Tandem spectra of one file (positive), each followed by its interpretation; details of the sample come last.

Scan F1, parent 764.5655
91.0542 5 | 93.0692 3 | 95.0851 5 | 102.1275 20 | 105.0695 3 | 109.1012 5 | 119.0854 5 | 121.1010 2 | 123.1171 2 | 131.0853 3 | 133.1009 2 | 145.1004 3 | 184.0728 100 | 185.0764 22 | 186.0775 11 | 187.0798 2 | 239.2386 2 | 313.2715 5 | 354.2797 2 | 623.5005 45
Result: By mass alone: 119.0854 C9H11+, 109.1012 C8H13+, 102.1275 C6H16N+, 91.0542 C7H7+. No formula scored well. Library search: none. RT 78.0 min.

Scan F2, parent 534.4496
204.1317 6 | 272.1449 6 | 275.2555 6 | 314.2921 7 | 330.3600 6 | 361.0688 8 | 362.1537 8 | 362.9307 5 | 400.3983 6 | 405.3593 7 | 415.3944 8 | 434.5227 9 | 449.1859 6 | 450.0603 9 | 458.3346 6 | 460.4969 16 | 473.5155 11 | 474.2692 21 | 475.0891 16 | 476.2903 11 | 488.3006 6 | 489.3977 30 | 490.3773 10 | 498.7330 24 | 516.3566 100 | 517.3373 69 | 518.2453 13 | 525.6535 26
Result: Best ion formula, uncertain: C33H60NO4+. This scan alone may not settle the call. Much of the strong signal is not assigned to this ion. RT 78.3 min.

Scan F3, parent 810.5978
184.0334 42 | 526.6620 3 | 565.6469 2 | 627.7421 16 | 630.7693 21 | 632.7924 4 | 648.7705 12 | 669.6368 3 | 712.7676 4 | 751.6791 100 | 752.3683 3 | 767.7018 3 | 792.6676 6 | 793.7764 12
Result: Best ion formula, uncertain: C46H85NO8P+. Much of the strong signal is not assigned to this ion. RT 77.9 min.

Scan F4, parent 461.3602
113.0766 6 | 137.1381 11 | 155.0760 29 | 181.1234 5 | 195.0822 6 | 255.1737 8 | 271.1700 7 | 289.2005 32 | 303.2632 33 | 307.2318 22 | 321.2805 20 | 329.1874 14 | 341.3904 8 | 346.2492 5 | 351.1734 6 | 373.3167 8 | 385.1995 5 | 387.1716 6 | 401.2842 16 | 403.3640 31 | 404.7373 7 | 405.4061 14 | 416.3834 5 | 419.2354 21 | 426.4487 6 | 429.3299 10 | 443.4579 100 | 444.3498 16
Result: Best ion formula, uncertain: C29H49O4+. This scan alone may not settle the call. Much of the strong signal is not assigned to this ion. RT 77.8 min.

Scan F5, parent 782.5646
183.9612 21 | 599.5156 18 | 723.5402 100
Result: Best ion formula, uncertain: C42H82NNaO8P+. Much of the strong signal is not assigned to this ion. RT 77.8 min.

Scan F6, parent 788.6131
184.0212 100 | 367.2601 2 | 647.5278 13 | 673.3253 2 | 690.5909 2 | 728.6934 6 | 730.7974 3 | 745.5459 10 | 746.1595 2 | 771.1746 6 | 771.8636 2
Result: Best ion formula, uncertain: C44H87NO8P+. RT 77.5 min.

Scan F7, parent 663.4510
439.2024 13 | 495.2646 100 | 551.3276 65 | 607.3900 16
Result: [M+H]+ of C42H63O4P, probably Tris(2,4-di-tert-butylphenyl)phosphate, CC(C)(C)c1ccc(OP(=O)(Oc2ccc(C(C)(C)C)cc2C(C)(C)C)Oc2ccc(C(C)(C)C)cc2C(C)(C)C)c(C(C)(C)C)c1. Class: Organic phosphoric acids and derivatives. RT 78.1 min.
Annotated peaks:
  607.3900 C38H56O4P+
  551.3276 C34H48O4P+
  495.2646 C30H40O4P+
  439.2024 C26H32O4P+
Structure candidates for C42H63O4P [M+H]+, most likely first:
  Tris(2,4-di-tert-butylphenyl)phosphate, CC(C)(C)c1ccc(OP(=O)(Oc2ccc(C(C)(C)C)cc2C(C)(C)C)Oc2ccc(C(C)(C)C)cc2C(C)(C)C)c(C(C)(C)C)c1 80%
  tris(3,5-ditert-butylphenyl) phosphate, CC(C)(C)c1cc(OP(=O)(Oc2cc(C(C)(C)C)cc(C(C)(C)C)c2)Oc2cc(C(C)(C)C)cc(C(C)(C)C)c2)cc(C(C)(C)C)c1 4%
  other 16%

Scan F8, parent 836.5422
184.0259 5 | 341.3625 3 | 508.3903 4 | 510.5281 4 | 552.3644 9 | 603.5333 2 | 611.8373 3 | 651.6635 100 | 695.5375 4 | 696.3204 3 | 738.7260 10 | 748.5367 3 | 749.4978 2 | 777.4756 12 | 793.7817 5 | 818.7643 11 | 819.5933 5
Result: Best ion formula, uncertain: C46H79NO10P+. This scan alone may not settle the call. RT 77.4 min.

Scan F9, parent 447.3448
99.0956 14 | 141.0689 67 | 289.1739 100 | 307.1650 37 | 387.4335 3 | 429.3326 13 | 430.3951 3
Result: Best ion formula, uncertain: C28H47O4+. Much of the strong signal is not assigned to this ion. RT 77.7 min.

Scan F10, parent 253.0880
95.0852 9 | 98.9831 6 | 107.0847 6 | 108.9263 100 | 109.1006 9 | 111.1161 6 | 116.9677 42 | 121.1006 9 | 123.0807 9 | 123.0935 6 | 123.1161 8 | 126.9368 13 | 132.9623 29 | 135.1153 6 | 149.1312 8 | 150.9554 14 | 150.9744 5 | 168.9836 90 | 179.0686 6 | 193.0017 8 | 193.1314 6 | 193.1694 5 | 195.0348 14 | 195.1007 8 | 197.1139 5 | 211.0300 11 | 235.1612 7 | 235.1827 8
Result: By mass alone: 123.1161 C9H15+, 123.0807 C8H11O+, 121.1006 C9H13+, 111.1161 C8H15+, 109.1006 C8H13+, 107.0847 C8H11+, 95.0852 C7H11+. No formula scored well. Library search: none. RT 78.0 min.

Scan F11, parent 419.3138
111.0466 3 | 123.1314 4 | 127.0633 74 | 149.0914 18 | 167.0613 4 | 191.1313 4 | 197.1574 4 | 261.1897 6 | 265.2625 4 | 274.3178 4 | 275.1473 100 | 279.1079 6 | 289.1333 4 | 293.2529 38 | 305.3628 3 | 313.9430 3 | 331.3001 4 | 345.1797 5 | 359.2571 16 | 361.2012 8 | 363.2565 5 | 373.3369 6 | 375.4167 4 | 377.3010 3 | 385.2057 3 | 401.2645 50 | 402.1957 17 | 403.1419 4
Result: Composition C26H43O4+; not identified further. This scan alone may not settle the call. Much of the strong signal is not assigned to this ion. RT 77.9 min.

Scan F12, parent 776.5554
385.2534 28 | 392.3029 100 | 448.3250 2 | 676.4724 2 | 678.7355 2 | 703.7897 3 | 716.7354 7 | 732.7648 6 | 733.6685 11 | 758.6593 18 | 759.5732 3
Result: Best ion formula, uncertain: C45H79NO7P+. This scan alone may not settle the call. RT 78.3 min.

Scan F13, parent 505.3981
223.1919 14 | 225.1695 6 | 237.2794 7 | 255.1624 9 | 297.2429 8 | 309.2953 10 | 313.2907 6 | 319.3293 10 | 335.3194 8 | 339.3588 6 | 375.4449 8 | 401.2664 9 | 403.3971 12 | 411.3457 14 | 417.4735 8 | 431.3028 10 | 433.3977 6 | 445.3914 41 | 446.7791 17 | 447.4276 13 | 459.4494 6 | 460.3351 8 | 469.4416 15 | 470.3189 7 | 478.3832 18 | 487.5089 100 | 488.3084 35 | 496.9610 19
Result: Best ion formula, uncertain: C30H53N2O4+. This scan alone may not settle the call. RT 77.9 min.

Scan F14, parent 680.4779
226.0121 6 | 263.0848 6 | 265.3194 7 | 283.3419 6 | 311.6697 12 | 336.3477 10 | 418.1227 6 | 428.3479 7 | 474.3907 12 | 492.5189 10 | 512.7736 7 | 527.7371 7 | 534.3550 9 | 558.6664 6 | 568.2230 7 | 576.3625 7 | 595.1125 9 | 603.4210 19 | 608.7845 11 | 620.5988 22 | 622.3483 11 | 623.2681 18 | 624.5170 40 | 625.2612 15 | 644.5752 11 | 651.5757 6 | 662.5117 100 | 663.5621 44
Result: Best ion formula, uncertain: C42H67NO4P+. Another ion of the same compound would help confirm this. RT 78.2 min.

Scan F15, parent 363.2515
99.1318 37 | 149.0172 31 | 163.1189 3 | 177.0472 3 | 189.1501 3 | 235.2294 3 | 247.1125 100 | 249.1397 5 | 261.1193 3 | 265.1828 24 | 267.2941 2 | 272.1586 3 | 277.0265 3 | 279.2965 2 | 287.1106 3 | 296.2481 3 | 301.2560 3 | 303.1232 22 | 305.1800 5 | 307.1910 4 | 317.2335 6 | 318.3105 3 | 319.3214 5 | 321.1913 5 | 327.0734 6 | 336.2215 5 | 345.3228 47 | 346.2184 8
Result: Composition C22H35O4+; not identified further. This scan alone may not settle the call. Much of the strong signal is not assigned to this ion. RT 77.9 min.

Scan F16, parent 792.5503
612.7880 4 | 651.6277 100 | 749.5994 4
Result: Best ion formula, uncertain: C45H79NO8P+. Much of the strong signal is not assigned to this ion. RT 77.6 min.

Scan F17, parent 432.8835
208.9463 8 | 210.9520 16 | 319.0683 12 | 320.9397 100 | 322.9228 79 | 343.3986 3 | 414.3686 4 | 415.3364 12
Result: Likely inorganic or metal-containing ion. This scan alone may not settle the call. RT 77.7 min.

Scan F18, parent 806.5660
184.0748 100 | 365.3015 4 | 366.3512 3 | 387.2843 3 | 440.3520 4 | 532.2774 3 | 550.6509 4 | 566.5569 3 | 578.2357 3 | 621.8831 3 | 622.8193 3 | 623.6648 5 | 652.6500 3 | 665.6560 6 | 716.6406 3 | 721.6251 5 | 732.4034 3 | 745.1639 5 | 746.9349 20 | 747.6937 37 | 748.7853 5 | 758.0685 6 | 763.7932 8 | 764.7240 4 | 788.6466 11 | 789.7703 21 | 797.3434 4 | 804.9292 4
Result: Ion C46H81NO8P+, likely [M+H]+ of C46H80NO8P; structure open. Class: Glycerophospholipids. RT 78.1 min.
Annotated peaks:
  184.0748 C12H10NO+

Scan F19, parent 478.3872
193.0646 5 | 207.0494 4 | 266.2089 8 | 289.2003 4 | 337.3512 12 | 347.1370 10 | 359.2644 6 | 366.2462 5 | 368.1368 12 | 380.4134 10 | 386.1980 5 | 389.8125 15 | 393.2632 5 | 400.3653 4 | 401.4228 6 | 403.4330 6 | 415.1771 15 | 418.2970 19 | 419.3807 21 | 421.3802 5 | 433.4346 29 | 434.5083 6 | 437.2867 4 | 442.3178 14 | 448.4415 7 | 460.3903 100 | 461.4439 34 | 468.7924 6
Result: Best ion formula, uncertain: C29H52NO4+. This scan alone may not settle the call. RT 78.0 min.

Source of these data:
Source: Mus musculus
Instrument: LTQ Orbitrap Velos
Extract: MPLEx chloroform/methanol, lipid phase
Strain: C57BL/6J
Treatment: mock (PBS)
Time: 6 days
Material: brain cortex
Method: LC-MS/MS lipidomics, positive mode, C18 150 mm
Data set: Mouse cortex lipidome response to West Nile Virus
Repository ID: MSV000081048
